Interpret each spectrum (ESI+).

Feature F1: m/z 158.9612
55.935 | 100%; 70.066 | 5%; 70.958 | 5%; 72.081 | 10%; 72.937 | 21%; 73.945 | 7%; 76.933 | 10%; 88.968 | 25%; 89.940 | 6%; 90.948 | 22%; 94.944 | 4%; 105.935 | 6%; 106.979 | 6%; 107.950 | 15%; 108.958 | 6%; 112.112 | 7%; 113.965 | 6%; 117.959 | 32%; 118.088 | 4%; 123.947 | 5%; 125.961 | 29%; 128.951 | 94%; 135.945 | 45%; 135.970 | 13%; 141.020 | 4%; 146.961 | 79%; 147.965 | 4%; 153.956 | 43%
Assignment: Likely inorganic or metal-containing ion. Eluted at 4.9 min.

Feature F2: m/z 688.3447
62.060 | 19% <C2H8NO+>; 67.054 | 39% <C5H7+>; 79.054 | 38% <C6H7+>; 81.070 | 35% <C6H9+>; 86.060 | 66% <C4H8NO+>; 91.054 | 37% <C7H7+>; 93.070 | 29% <C7H9+>; 95.085 | 25% <C7H11+>; 97.029 | 18% <C5H5O2+>; 105.070 | 31% <C8H9+>; 107.087 | 13% <C8H11+>; 110.060 | 20% <C6H8NO+>; 119.085 | 21% <C9H11+>; 122.060 | 65% <C7H8NO+>; 124.077 | 14% <C7H10NO+>; 131.087 | 25%; 133.103 | 14%; 140.070 | 54% <C7H10NO2+>; 152.071 | 50% <C8H10NO2+>; 170.081 | 31% <C8H12NO3+>; 184.073 | 45% <C5H15NO4P+>; 188.092 | 64% <C8H14NO4+>; 206.105 | 16%; 220.037 | 21% <C7H11NO5P+>; 385.274 | 100%; 386.276 | 26%; 586.303 | 17%; 604.314 | 17%
Assignment: [M+H]+ of C33H54NO12P; a weak lead is CCC=CCC=CCC=CCC=CCC=CCC=CCCC(=O)OC(CO)COP(=O)(O)OCCNCC1(O)OCC(O)C(O)C1O or something close to it. Eluted at 4.9 min.
Possible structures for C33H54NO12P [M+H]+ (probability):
0.30 CCC=CCC=CCC=CCC=CCC=CCC=CCCC(=O)OCC(O)COP(=O)(O)OCCNCC1(O)OCC(O)C(O)C1O
0.29 CCC=CCC=CCC=CCC=CCC=CCC=CCCC(=O)OC(CO)COP(=O)(O)OCCNCC1(O)OCC(O)C(O)C1O
0.41 something else

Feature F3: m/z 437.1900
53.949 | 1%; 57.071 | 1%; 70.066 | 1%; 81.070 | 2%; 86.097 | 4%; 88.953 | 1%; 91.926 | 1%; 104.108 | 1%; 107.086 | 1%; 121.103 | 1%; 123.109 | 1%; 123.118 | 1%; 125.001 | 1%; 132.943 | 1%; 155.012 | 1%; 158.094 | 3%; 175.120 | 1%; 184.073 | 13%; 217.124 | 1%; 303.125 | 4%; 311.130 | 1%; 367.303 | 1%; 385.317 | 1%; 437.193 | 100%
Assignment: By mass alone: 123.118 C9H15+, 107.086 C8H11+, 104.108 C5H14NO+, 86.097 C5H12N+, 81.070 C6H9+, 70.066 C4H8N+, 57.071 C4H9+. Eluted at 5.0 min.

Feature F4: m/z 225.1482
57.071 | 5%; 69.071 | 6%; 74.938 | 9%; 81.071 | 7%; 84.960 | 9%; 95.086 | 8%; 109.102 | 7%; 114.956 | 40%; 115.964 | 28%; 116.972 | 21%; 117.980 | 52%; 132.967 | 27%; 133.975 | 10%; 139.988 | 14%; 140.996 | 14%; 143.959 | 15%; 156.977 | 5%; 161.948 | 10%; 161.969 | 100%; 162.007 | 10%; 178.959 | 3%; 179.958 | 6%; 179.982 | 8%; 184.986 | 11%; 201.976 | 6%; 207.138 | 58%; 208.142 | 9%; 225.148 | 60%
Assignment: Tentative composition C13H21O3+. This spectrum alone may not be enough to confirm it. Some main peaks are unassigned, so the spectrum may be mixed. Eluted at 5.0 min.

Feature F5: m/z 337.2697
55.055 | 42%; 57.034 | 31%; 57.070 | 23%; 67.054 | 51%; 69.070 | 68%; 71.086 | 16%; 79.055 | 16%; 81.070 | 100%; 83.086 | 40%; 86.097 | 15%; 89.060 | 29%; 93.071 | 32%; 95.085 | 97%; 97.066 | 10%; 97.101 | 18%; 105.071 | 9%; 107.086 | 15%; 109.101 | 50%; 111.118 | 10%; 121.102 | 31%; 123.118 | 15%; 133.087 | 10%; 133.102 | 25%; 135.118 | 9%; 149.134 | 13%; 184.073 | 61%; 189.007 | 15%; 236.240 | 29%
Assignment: By mass alone: 135.118 C10H15+, 133.102 C10H13+, 123.118 C9H15+, 121.102 C9H13+, 111.118 C8H15+, 109.101 C8H13+, 107.086 C8H11+, 105.071 C8H9+, 97.101 C7H13+, 97.066 C6H9O+, 95.085 C7H11+, 93.071 C7H9+, 89.060 C4H9O2+, 86.097 C5H12N+, 83.086 C6H11+, 81.070 C6H9+, 79.055 C6H7+, 71.086 C5H11+, 69.070 C5H9+, 67.054 C5H7+, 57.070 C4H9+, 57.034 C3H5O+, 55.055 C4H7+. Eluted at 5.0 min.

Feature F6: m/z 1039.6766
60.081 | 2%; 86.096 | 11% <C5H12N+>; 104.107 | 20% <C5H14NO+>; 125.000 | 3%; 184.073 | 100% <C5H15NO4P+>; 185.077 | 5%; 520.340 | 8%; 521.343 | 2%
Assignment: Tentatively the lipid LPC 18:2 (C26H50NO7P, [2M+H]+). Another ion of the same compound would help confirm this. Eluted at 5.0 min.

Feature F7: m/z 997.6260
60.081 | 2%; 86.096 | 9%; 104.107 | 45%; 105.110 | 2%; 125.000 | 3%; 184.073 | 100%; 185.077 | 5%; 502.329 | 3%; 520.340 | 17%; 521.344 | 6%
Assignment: By mass alone: 104.107 C5H14NO+, 86.096 C5H12N+. Eluted at 5.0 min.

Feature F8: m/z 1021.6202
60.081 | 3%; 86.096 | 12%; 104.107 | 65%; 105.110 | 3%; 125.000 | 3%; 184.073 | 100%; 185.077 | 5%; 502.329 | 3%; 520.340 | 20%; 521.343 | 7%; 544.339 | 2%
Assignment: By mass alone: 104.107 C5H14NO+, 86.096 C5H12N+. Eluted at 5.0 min.

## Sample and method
Sample origin: Homo sapiens
MS platform: Q Exactive
Preparation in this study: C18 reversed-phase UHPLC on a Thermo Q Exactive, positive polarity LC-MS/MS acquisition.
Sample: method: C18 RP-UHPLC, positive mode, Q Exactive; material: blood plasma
Project: ONR HumanStudy
Keywords: Sleep
Repository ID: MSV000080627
